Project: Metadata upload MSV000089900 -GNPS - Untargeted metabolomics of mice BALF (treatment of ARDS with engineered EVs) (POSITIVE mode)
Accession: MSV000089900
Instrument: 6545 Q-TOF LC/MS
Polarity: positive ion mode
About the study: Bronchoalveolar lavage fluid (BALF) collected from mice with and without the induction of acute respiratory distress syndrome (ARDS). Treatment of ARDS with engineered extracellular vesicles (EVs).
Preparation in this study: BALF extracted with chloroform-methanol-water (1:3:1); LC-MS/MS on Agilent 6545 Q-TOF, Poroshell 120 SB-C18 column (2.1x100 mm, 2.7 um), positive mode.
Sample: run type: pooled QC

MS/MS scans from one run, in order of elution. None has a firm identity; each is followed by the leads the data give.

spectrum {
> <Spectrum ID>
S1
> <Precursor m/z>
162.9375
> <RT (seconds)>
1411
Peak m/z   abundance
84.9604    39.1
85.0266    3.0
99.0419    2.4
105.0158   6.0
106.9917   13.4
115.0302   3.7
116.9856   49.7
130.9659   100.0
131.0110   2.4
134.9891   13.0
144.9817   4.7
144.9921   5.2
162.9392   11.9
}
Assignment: Reads as inorganic or metal-containing ion. Confidence 0.80.

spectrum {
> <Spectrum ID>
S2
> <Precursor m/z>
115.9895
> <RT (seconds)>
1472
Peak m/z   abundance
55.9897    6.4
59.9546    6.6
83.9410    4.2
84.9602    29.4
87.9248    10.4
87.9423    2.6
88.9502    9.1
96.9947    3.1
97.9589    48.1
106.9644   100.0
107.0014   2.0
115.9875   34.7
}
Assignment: Reads as inorganic or metal-containing ion. Confidence 0.80.

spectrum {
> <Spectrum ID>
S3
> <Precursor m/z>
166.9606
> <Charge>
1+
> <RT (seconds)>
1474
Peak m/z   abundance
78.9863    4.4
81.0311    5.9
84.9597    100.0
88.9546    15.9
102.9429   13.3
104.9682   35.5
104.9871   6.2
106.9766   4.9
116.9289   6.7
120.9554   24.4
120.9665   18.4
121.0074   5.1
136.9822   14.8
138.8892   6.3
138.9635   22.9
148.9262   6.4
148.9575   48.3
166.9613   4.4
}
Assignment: Reads as inorganic or metal-containing ion. This scan alone may not settle the call. Confidence 0.78.

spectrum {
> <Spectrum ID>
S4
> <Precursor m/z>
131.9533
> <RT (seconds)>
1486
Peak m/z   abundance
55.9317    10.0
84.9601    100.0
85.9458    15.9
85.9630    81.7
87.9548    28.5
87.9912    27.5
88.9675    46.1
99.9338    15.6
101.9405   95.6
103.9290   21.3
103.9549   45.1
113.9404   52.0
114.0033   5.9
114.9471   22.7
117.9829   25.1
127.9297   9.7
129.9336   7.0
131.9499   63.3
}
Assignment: Reads as inorganic or metal-containing ion. Confidence 0.80.

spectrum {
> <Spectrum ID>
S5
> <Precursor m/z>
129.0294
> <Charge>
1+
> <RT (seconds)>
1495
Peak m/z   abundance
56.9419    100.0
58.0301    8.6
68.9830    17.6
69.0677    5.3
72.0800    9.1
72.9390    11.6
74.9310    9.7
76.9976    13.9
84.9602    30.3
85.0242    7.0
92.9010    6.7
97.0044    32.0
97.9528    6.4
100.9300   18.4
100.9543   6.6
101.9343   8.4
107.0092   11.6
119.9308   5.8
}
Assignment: Reads as inorganic or metal-containing ion. This scan alone may not settle the call. Confidence 0.77.
